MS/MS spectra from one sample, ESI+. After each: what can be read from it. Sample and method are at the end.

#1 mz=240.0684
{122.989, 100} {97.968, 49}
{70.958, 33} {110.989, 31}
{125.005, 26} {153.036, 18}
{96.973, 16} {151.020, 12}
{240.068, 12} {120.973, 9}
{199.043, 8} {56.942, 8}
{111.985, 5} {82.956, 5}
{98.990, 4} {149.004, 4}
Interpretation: Reads as iron adduct ion (FeC10H18NO2+). (p = 0.81).

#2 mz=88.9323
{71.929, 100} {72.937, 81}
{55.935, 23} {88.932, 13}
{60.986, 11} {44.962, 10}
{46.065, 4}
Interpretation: Reads as inorganic or metal-containing ion. (p = 0.80).

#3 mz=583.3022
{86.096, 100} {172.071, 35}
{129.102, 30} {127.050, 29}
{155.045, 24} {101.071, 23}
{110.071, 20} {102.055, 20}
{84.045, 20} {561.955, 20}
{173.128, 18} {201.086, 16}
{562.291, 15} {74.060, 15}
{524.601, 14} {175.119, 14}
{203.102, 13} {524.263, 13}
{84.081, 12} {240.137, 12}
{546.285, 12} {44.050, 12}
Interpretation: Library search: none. No formula scored well. Small ions: 172.071 C6H10N3O3+, 155.045 C6H7N2O3+, 127.050 C5H7N2O2+, 110.071 C5H8N3+, 102.055 C4H8NO2+, 101.071 C4H9N2O+, 86.096 C5H12N+, 84.081 C5H10N+, 84.045 C4H6NO+, 74.060 C3H8NO+, 44.050 C2H6N+. Commonly read as 110.071 (histidine immonium), 86.096 (leucine or isoleucine immonium), 84.045 (glutamate or glutamine fragment), though other structures fit.

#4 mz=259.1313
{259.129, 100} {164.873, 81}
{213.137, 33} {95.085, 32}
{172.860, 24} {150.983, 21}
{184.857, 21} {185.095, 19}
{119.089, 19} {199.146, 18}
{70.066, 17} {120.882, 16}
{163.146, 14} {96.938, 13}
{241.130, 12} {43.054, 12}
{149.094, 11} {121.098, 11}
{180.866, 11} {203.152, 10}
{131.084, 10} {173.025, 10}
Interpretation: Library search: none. No formula scored well. Small ions: 95.085 C7H11+, 43.054 C3H7+.

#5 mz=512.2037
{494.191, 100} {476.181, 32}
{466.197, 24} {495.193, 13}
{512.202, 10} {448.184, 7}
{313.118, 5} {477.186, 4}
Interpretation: Likely formula C26H29N3O8 ([M+H]+, ion C26H30N3O8+). (p = 0.71).
Annotated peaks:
512.202 precursor
494.191 C26H28N3O7+
476.181 C26H26N3O6+
466.197 C25H28N3O6+
313.118 C17H17N2O4+

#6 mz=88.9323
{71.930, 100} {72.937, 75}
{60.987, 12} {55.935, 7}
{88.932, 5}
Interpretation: Reads as inorganic or metal-containing ion. (p = 0.80).

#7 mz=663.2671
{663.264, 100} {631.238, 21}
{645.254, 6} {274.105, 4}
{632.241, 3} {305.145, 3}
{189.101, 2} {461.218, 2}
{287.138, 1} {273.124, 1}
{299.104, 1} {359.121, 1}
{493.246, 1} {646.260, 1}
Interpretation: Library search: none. Formula candidates: C34H39N4O10+ (score 0.16, explains 86%). Precursor loses H2O to 645.254, CH4O to 631.238.

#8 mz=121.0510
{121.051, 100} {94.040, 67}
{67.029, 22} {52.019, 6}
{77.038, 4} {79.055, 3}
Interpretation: [M+H]+ of C5H4N4, probably Purine, c1ncc2nc[nH]c2n1. (p = 0.86).
Chance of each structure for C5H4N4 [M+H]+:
Purine, c1ncc2nc[nH]c2n1: 86%
none of these: 14%
Annotated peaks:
121.051 precursor
94.040 C4H4N3+
67.029 C3H3N2+
52.019 C3H2N+

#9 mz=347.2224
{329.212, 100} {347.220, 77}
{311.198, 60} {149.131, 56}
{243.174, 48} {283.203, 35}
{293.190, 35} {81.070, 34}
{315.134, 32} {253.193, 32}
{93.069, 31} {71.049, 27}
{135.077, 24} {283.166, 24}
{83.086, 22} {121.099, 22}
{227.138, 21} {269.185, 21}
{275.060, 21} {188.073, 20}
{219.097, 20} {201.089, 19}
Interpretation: The ion is C21H31O4+.

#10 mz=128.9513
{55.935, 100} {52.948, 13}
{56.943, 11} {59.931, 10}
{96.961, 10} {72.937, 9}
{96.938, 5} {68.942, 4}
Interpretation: Reads as inorganic or metal-containing ion. (p = 0.80).

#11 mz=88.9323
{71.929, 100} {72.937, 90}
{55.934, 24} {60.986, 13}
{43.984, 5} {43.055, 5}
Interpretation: Reads as inorganic or metal-containing ion. (p = 0.80).

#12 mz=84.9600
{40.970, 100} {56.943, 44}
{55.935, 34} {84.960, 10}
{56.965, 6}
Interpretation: Reads as inorganic or metal-containing ion. (p = 0.80).

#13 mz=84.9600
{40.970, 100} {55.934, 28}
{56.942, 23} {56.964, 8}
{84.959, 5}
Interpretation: Reads as inorganic or metal-containing ion. (p = 0.80).

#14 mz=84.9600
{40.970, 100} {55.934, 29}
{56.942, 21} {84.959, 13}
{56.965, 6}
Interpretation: Reads as inorganic or metal-containing ion. (p = 0.80).

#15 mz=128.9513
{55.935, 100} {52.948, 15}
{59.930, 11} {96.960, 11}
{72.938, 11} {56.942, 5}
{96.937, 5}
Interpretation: Reads as inorganic or metal-containing ion. (p = 0.80).

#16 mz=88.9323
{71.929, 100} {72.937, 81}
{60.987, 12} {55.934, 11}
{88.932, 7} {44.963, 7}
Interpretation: Reads as inorganic or metal-containing ion. (p = 0.80).

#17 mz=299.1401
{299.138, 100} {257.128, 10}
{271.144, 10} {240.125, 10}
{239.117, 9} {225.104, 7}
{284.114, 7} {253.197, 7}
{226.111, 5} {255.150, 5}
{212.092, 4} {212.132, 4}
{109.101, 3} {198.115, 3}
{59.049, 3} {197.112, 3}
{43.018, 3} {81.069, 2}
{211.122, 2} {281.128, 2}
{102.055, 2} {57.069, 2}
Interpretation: Ion formula probably C17H19N2O3+. (p = 0.52).
Annotated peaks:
299.138 precursor
281.128 C17H17N2O2+
271.144 C16H19N2O2+
257.128 C15H17N2O2+
255.150 C16H19N2O+
240.125 C15H16N2O+•
239.117 C15H15N2O+
226.111 C14H14N2O+•
198.115 C13H14N2+•
109.101 C8H13+
102.055 C4H8NO2+
59.049 C3H7O+
43.018 C2H3O+

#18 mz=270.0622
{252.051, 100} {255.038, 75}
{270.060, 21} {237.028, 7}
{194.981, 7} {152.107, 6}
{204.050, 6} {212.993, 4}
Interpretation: Ion formula probably C12H16NO2S2+. (p = 0.73).
Annotated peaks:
270.060 precursor
255.038 C11H13NO2S2+•
252.051 C12H14NOS2+
204.050 C8H14NOS2+
152.107 C9H14NO+

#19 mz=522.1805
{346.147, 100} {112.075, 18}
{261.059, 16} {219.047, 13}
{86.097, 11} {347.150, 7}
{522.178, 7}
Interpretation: Ion formula probably C25H32NO9S+. (p = 0.71).
Annotated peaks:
522.178 precursor
346.147 C19H24NO3S+
261.059 C14H13O3S+
219.047 C12H11O2S+
112.075 C6H10NO+
86.097 C5H12N+

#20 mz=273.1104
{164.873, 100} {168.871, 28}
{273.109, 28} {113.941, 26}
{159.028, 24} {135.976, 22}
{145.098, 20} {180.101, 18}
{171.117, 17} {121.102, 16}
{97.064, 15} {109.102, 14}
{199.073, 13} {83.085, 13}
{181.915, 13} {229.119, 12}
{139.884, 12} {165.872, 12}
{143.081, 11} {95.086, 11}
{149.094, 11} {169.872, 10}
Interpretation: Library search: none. No formula scored well. Precursor loses CO2 to 229.119. Small ions: 171.117 C13H15+, 143.081 C6H11N2O2+, 95.086 C7H11+, 83.085 C6H11+.

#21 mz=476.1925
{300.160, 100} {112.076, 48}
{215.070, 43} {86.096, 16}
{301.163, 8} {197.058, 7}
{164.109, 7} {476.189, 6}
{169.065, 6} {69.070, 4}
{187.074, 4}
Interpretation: Likely formula C24H29NO9 ([M+H]+, ion C24H30NO9+). (p = 0.85).
Annotated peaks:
476.189 precursor
300.160 C18H22NO3+
215.070 C13H11O3+
169.065 C12H9O+
112.076 C6H10NO+
86.096 C5H12N+
69.070 C5H9+

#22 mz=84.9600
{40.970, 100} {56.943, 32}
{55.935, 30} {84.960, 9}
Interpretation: Reads as inorganic or metal-containing ion. (p = 0.80).

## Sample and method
Source: Homo sapiens
Acquired on: 6545 Q-TOF LC/MS
Study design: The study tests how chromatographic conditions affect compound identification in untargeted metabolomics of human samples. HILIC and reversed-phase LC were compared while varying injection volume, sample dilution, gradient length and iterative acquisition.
This injection: dose: 40 uL injection
Study: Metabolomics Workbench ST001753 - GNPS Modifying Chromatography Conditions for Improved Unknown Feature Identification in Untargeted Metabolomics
Keywords: GNPS
